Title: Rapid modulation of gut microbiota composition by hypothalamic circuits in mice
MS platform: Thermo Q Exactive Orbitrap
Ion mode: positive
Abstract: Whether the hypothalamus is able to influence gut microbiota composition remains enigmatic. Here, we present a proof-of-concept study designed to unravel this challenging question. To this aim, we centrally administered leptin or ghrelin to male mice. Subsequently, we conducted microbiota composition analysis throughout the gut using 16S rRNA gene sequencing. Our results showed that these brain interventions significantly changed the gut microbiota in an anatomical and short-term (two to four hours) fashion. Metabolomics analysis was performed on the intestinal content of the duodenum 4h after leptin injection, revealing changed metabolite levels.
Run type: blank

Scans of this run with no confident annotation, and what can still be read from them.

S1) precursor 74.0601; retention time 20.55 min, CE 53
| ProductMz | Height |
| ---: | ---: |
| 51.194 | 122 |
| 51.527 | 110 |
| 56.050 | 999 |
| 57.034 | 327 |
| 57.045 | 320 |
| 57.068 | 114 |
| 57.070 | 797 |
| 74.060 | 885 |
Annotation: Ion C3H8NO+, likely [M+H]+ of C3H7NO; structure open. The spectrum may be mixed.

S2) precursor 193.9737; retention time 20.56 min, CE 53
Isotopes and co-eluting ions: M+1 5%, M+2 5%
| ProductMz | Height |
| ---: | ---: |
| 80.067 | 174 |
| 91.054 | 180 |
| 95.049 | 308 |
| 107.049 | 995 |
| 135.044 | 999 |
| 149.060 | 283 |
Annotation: Formula: undetermined. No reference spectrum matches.

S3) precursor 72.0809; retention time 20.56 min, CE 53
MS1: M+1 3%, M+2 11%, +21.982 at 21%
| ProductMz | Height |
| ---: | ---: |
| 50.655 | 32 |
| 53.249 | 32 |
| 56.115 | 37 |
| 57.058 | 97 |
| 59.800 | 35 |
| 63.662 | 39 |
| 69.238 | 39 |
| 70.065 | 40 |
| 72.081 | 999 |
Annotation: Composition C4H10N+; not identified further. A better scan would help confirm this.
